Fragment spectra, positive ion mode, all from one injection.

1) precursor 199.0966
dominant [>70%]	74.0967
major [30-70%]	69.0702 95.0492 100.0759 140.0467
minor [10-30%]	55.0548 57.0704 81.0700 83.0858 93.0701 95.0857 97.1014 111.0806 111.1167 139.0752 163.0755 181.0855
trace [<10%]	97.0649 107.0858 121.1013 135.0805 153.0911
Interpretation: Ion C10H15O4+, likely [M+H]+ of C10H14O4; structure open. Retention 9 s.
Assigned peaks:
m/z 55.0548 C4H7+ (loss of C6H8O4)
m/z 57.0704 C4H9+ (loss of C6H6O4)
m/z 69.0702 C5H9+ (loss of C5H6O4)
m/z 81.0700 C6H9+ (loss of C4H6O4)
m/z 83.0858 C6H11+ (loss of C4H4O4)
m/z 93.0701 C7H9+ (loss of C3H6O4)
m/z 95.0492 C6H7O+ (loss of C4H8O3)
m/z 95.0857 C7H11+ (loss of C3H4O4)
m/z 97.0649 C6H9O+ (loss of C4H6O3)
m/z 97.1014 C7H13+ (loss of C3H2O4)
m/z 107.0858 C8H11+ (loss of C2H4O4)
m/z 111.0806 C7H11O+ (loss of C3H4O3)
m/z 111.1167 C8H15+ (loss of C2O4)
m/z 139.0752 C8H11O2+ (loss of C2H4O2)
m/z 140.0467 C7H8O3+•
m/z 153.0911 C9H13O2+ (loss of CH2O2)
m/z 163.0755 C10H11O2+ (loss of 2 H2O)
m/z 181.0855 C10H13O3+ (loss of H2O)

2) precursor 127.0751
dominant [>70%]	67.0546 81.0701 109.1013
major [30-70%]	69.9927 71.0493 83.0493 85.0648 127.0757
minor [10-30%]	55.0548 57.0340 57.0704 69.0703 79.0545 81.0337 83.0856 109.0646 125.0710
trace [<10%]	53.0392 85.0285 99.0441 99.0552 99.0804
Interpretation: Ion C7H11O2+, likely [M+H]+ of C7H10O2; structure open. Retention 10 s.
Assigned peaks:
m/z 53.0392 C4H5+ (loss of C3H6O2)
m/z 55.0548 C4H7+ (loss of C3H4O2)
m/z 57.0340 C3H5O+ (loss of C4H6O)
m/z 57.0704 C4H9+ (loss of C3H2O2)
m/z 67.0546 C5H7+ (loss of C2H4O2)
m/z 69.0703 C5H9+ (loss of C2H2O2)
m/z 71.0493 C4H7O+ (loss of C3H4O)
m/z 79.0545 C6H7+ (loss of CH4O2)
m/z 81.0337 C5H5O+ (loss of C2H6O)
m/z 81.0701 C6H9+ (loss of CH2O2)
m/z 83.0493 C5H7O+ (loss of C2H4O)
m/z 83.0856 C6H11+ (loss of CO2)
m/z 85.0285 C4H5O2+ (loss of C3H6)
m/z 85.0648 C5H9O+ (loss of C2H2O)
m/z 99.0441 C5H7O2+ (loss of C2H4)
m/z 99.0804 C6H11O+ (loss of CO)
m/z 109.0646 C7H9O+ (loss of H2O)
m/z 127.0757 C7H11O2+ precursor

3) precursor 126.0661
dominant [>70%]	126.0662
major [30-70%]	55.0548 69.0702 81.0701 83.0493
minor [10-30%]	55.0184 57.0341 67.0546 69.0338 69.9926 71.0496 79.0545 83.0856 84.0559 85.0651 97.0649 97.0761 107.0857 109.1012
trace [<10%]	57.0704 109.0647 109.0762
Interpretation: The ion is C5H8N3O+. A better scan would help confirm this. Retention 18 s.

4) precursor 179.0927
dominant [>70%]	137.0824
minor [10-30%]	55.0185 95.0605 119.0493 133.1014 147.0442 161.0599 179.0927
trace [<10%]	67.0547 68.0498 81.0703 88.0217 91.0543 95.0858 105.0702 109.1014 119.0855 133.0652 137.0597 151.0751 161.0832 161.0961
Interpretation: Ion C8H11N4O+, likely [M+H]+ of C8H10N4O; structure open. A better scan would help confirm this. Retention 28 s.
Assigned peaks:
m/z 55.0185 C3H3O+ (loss of C5H8N4)
m/z 81.0703 C6H9+ (loss of C2H2N4O)
m/z 95.0605 C5H7N2+ (loss of C3H4N2O)
m/z 137.0824 C6H9N4+ (loss of C2H2O)
m/z 179.0927 C8H11N4O+ precursor

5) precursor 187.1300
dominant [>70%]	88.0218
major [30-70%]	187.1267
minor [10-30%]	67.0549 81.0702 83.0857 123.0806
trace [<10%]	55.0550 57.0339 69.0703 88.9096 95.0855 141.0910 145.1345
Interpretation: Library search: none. No confident formula. Fragments with one fitting formula: 141.0910 C8H13O2+. Retention 8 s.

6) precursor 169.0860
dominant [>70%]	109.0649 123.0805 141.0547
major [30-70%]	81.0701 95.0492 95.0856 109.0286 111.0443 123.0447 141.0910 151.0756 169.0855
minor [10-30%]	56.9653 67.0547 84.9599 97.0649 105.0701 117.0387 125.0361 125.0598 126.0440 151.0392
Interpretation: The ion is C9H13O3+. A better scan would help confirm this. Retention 35 s.
Assigned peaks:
m/z 67.0547 C5H7+ (loss of C4H6O3)
m/z 81.0701 C6H9+ (loss of C3H4O3)
m/z 95.0492 C6H7O+ (loss of C3H6O2)
m/z 95.0856 C7H11+ (loss of C2H2O3)
m/z 97.0649 C6H9O+ (loss of C3H4O2)
m/z 105.0701 C8H9+ (loss of CH2O2 + H2O)
m/z 109.0286 C6H5O2+ (loss of C3H8O)
m/z 109.0649 C7H9O+ (loss of C2H4O2)
m/z 111.0443 C6H7O2+ (loss of C3H6O)
m/z 123.0447 C7H7O2+ (loss of C2H6O)
m/z 125.0598 C7H9O2+ (loss of C2H4O)
m/z 141.0547 C7H9O3+ (loss of C2H4)
m/z 141.0910 C8H13O2+ (loss of CO)
m/z 151.0756 C9H11O2+ (loss of H2O)
m/z 169.0855 C9H13O3+ precursor

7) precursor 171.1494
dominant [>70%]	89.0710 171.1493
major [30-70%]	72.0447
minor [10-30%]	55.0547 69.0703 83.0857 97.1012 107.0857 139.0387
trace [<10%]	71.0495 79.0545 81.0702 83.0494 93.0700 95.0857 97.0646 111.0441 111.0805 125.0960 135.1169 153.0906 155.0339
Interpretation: [M+H]+ of C9H18N2O; best candidate, uncertain: 3-Cyclohexyl-1,1-dimethylurea, CN(C)C(=O)NC1CCCCC1. A better scan would help confirm this. Retention 14 s.
Assigned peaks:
m/z 55.0547 C4H7+ (loss of C5H12N2O)
m/z 69.0703 C5H9+ (loss of C4H10N2O)
m/z 71.0495 C4H7O+ (loss of C5H12N2)
m/z 72.0447 C3H6NO+ (loss of C6H13N)
m/z 79.0545 C6H7+ (loss of C3H12N2O)
m/z 81.0702 C6H9+ (loss of C3H10N2O)
m/z 83.0494 C5H7O+ (loss of C4H12N2)
m/z 83.0857 C6H11+ (loss of C3H8N2O)
m/z 89.0710 C3H9N2O+ (loss of C6H10)
m/z 93.0700 C7H9+ (loss of C2H10N2O)
m/z 95.0857 C7H11+ (loss of C2H8N2O)
m/z 97.0646 C6H9O+ (loss of C3H10N2)
m/z 97.1012 C7H13+ (loss of C2H6N2O)
m/z 107.0857 C8H11+ (loss of CH8N2O)
m/z 111.0805 C7H11O+ (loss of C2H8N2)
m/z 171.1493 C9H19N2O+ precursor
Ranked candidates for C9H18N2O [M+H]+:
3-Cyclohexyl-1,1-dimethylurea, CN(C)C(=O)NC1CCCCC1, p=64%
N,N,4,4,6-pentamethyl-5,6-dihydro-1,3-oxazin-2-amine, CC1CC(C)(C)N=C(N(C)C)O1, p=4%
none of these, p=32%

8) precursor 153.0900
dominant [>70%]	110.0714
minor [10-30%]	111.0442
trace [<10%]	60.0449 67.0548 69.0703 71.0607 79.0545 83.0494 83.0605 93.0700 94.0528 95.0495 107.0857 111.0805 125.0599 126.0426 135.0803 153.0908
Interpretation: Ion C9H13O2+, likely [M+H]+ of C9H12O2; structure open. Retention 25 s.

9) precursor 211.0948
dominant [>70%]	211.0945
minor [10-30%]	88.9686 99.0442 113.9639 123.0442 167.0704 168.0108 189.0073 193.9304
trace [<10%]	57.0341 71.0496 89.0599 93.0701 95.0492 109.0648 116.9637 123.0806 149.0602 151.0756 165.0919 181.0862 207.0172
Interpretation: Ion formula probably C9H16NaO4+. This spectrum alone may not be enough to confirm it. Retention 33 s.

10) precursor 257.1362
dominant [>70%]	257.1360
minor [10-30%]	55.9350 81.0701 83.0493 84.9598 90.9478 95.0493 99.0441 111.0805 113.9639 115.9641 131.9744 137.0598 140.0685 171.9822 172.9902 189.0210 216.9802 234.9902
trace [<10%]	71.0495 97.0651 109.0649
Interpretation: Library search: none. No confident formula. Fragments with one fitting formula: 81.0701 C6H9+, 71.0495 C4H7O+. Retention 33 s.

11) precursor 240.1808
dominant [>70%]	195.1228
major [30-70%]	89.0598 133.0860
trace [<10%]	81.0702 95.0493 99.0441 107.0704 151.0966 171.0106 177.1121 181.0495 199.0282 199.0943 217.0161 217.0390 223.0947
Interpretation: [M+NH4]+ of C10H22O5, probably 3,6,9,12-Tetraoxatetradecan-1-ol, CCOCCOCCOCCOCCO. Likely class: Organooxygen compounds. Retention 34 s.
Assigned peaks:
m/z 89.0598 C4H9O2+ (loss of C6H17NO3)
m/z 107.0704 C4H11O3+ (loss of C6H15NO2)
m/z 151.0966 C6H15O4+ (loss of C4H11NO)
m/z 177.1121 C8H17O4+ (loss of C2H9NO)
m/z 195.1228 C8H19O5+ (loss of C2H7N)
Ranked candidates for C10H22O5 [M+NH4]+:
3,6,9,12-Tetraoxatetradecan-1-ol, CCOCCOCCOCCOCCO, p=72%
none of these, p=28%

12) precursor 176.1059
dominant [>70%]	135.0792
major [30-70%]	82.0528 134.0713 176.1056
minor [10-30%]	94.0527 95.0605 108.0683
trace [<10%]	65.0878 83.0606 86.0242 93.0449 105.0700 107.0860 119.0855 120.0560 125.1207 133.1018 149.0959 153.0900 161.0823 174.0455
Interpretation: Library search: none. No confident formula. Fragments with one fitting formula: 134.0713 C7H8N3+, 119.0855 C9H11+, 105.0700 C8H9+. Retention 30 s.

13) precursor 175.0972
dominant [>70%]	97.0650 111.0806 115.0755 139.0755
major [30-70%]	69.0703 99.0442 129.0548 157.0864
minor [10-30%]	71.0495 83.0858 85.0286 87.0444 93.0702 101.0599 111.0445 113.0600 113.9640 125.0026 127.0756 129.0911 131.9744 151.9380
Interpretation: Ion C8H15O4+, likely [M+H]+ of C8H14O4; structure open. Retention 33 s.
Assigned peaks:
m/z 69.0703 C5H9+ (loss of C3H6O4)
m/z 71.0495 C4H7O+ (loss of C4H8O3)
m/z 83.0858 C6H11+ (loss of C2H4O4)
m/z 85.0286 C4H5O2+ (loss of C4H10O2)
m/z 87.0444 C4H7O2+ (loss of C4H8O2)
m/z 93.0702 C7H9+ (loss of CH6O4)
m/z 97.0650 C6H9O+ (loss of C2H6O3)
m/z 99.0442 C5H7O2+ (loss of C3H8O2)
m/z 101.0599 C5H9O2+ (loss of C3H6O2)
m/z 111.0445 C6H7O2+ (loss of C2H8O2)
m/z 111.0806 C7H11O+ (loss of CH2O2 + H2O)
m/z 113.0600 C6H9O2+ (loss of C2H6O2)
m/z 115.0755 C6H11O2+ (loss of C2H4O2)
m/z 127.0756 C7H11O2+ (loss of CH4O2)
m/z 129.0548 C6H9O3+ (loss of C2H6O)
m/z 129.0911 C7H13O2+ (loss of CH2O2)
m/z 139.0755 C8H11O2+ (loss of 2 H2O)
m/z 157.0864 C8H13O3+ (loss of H2O)

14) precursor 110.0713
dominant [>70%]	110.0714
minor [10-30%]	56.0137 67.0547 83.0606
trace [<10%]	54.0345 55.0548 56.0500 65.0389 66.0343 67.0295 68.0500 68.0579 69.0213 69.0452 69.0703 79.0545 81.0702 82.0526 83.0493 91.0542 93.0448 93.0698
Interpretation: Ion C5H8N3+, likely [M+H]+ of C5H7N3; structure open. Retention 27 s.

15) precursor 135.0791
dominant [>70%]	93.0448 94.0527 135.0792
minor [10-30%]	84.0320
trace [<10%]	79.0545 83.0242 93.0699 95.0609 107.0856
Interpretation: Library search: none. No confident formula. Fragments with one fitting formula: 107.0856 C8H11+, 93.0448 C5H5N2+. Retention 3 s.

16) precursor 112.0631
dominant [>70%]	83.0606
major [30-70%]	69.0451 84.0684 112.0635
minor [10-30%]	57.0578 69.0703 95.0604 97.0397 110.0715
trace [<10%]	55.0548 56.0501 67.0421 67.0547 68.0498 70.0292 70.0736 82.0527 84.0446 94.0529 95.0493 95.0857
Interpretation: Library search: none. No confident formula. Mass differences fit CO to 84.0684. Fragments with one fitting formula: 97.0397 C4H5N2O+, 95.0604 C5H7N2+, 83.0606 C4H7N2+, 69.0451 C3H5N2+, 67.0547 C5H7+, 56.0501 C3H6N+, 55.0548 C4H7+. Retention 22 s.

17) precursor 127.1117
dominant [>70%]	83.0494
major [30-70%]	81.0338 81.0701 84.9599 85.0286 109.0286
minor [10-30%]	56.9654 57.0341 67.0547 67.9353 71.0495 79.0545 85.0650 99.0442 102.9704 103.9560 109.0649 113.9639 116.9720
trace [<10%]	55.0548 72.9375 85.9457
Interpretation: Ion C8H15O+, likely [M+H]+ of C8H14O; structure open. Much of the strong signal is not assigned to this ion. Retention 32 s.

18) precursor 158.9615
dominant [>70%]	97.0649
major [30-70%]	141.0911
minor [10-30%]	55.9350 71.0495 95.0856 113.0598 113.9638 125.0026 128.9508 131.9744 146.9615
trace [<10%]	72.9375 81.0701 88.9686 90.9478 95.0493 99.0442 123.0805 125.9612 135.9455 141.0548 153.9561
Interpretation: Reads as inorganic or metal-containing ion. Retention 35 s.

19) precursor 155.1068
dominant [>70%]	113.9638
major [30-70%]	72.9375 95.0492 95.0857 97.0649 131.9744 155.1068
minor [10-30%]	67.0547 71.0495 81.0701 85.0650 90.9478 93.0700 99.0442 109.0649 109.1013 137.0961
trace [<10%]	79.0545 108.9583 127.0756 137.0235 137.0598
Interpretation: Ion C9H15O2+, likely [M+H]+ of C9H14O2; structure open. Retention 36 s.
Assigned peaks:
m/z 67.0547 C5H7+ (loss of C4H8O2)
m/z 71.0495 C4H7O+ (loss of C5H8O)
m/z 79.0545 C6H7+ (loss of C3H8O2)
m/z 81.0701 C6H9+ (loss of C3H6O2)
m/z 85.0650 C5H9O+ (loss of C4H6O)
m/z 93.0700 C7H9+ (loss of C2H6O2)
m/z 95.0492 C6H7O+ (loss of C3H8O)
m/z 95.0857 C7H11+ (loss of C2H4O2)
m/z 97.0649 C6H9O+ (loss of C3H6O)
m/z 99.0442 C5H7O2+ (loss of C4H8)
m/z 109.0649 C7H9O+ (loss of C2H6O)
m/z 109.1013 C8H13+ (loss of CH2O2)
m/z 127.0756 C7H11O2+ (loss of C2H4)
m/z 137.0961 C9H13O+ (loss of H2O)
m/z 155.1068 C9H15O2+ precursor

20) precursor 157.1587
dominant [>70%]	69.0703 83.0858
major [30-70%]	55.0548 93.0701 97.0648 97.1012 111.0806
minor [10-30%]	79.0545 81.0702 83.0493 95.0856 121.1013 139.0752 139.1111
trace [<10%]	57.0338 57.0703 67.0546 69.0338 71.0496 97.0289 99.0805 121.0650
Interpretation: Ion C10H21O+, likely [M+H]+ of C10H20O; structure open. Retention 21 s.
Assigned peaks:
m/z 55.0548 C4H7+ (loss of C6H14O)
m/z 57.0338 C3H5O+ (loss of C7H16)
m/z 57.0703 C4H9+ (loss of C6H12O)
m/z 67.0546 C5H7+ (loss of C5H14O)
m/z 69.0703 C5H9+ (loss of C5H12O)
m/z 71.0496 C4H7O+ (loss of C6H14)
m/z 81.0702 C6H9+ (loss of C4H12O)
m/z 83.0858 C6H11+ (loss of C4H10O)
m/z 95.0856 C7H11+ (loss of C3H10O)
m/z 97.1012 C7H13+ (loss of C3H8O)
m/z 99.0805 C6H11O+ (loss of C4H10)

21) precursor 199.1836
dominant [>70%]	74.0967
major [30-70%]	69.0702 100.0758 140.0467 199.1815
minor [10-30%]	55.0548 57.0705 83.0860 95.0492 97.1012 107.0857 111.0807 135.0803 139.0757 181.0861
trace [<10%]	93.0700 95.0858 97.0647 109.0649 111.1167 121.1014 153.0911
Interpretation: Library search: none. No confident formula. Retention 22 s.

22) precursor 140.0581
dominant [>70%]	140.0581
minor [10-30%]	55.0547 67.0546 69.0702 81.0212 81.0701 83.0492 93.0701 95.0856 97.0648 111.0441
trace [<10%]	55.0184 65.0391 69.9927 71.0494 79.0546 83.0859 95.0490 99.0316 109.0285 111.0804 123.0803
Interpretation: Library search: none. No confident formula. Fragments with one fitting formula: 111.0441 C6H7O2+, 109.0285 C6H5O2+, 83.0492 C5H7O+, 79.0546 C6H7+, 71.0494 C4H7O+, 67.0546 C5H7+, 65.0391 C5H5+. Retention 13 s.

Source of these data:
Sample origin: Homo sapiens
Mass spectrometer: Q Exactive
Clinical group: healthy
Method: C18 positive ESI, Q Exactive
Extract: ethanol-water (9:1)
Material: oral cavity
Title: Amerindians UrbanizationGradient
